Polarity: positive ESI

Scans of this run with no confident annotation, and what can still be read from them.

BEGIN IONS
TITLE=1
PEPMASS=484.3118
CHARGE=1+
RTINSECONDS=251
197.154 100 C12H21O2+
103.039 45 C4H7O3+
198.157 13
89.060 10 C4H9O2+
81.070 7 C6H9+
135.117 7 C10H15+
87.044 7 C4H7O2+
99.044 7 C5H7O2+
131.071 6 C6H11O3+
59.050 5 C3H7O+
END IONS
C22H46NO10+; most likely C22H42O10 as [M+NH4]+. No structure assigned.

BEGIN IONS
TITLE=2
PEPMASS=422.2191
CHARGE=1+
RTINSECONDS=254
277.134 100 C18H17N2O+ loss of C5H11N3O2
207.092 89 C14H11N2+
235.098 85 C14H11N4+ loss of C9H17NO3
286.027 49
306.172 28 C18H20N5+ loss of C5H8O3
278.137 23
180.081 20 C13H10N+
190.065 20 C14H8N+
318.053 18
208.096 17
END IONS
C23H28N5O3+; most likely C23H27N5O3 as [M+H]+. No structure assigned.
Candidates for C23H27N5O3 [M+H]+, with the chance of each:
- CCCC(=O)N(Cc1ccc(-c2ccccc2-c2nn[nH]n2)cc1)C(C(=O)O)C(C)C, p=39%
- CCCCN(Cc1ccc(-c2ccccc2-c2nn[nH]n2)cc1)C(=O)C(CC)C(=O)O, p=4%
- CCC(=O)N(Cc1ccc(-c2ccccc2-c2nn[nH]n2)cc1)C(C(=O)OC)C(C)C (in silico), p=4%
- other, p=53%

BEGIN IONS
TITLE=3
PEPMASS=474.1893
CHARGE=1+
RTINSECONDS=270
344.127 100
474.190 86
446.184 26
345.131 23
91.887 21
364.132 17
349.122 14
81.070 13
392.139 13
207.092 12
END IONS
Small ions: 81.070 C6H9+.

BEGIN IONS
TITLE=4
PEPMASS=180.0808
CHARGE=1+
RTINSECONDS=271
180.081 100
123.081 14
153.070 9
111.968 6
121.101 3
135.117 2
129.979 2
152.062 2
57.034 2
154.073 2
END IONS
Composition C13H10N+; not identified further. Possibly formed in the source.

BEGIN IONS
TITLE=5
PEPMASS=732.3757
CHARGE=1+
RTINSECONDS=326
133.065 100 C9H9O+
235.098 60
207.092 52 C14H11N2+
195.092 39 C13H11N2+
161.060 26 C10H9O2+
180.081 13 C13H10N+
134.068 13
190.066 12 C14H8N+
192.081 10 C14H10N+
206.084 9
END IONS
Ion formula probably C43H50N5O6+.

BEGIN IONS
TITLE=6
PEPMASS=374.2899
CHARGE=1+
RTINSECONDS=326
293.211 100 C18H29O3+ loss of C2H11NO2
275.200 54 C18H27O2+ loss of C2H13NO3
90.977 52
339.254 36 C20H35O4+ loss of H2O + NH3
95.086 29 C7H11+
294.215 21
97.065 17 C6H9O+
67.055 16 C5H7+
109.101 14 C8H13+
278.248 12 C18H32NO+ loss of C2H8O4
END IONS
C20H40NO5+; most likely C20H36O5 as [M+NH4]+. No structure assigned. Likely class: Fatty Acyls.

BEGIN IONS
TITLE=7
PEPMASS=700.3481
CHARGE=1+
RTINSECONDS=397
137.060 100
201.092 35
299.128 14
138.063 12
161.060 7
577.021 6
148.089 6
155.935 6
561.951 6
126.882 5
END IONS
Small ions: 137.060 C8H9O2+.

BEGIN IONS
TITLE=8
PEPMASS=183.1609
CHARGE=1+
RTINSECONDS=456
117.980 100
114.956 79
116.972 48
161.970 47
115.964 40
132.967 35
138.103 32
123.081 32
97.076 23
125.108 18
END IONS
Ion formula probably C9H19N4+. This ion alone may not settle the call. Some main peaks are unassigned, so the spectrum may be mixed.
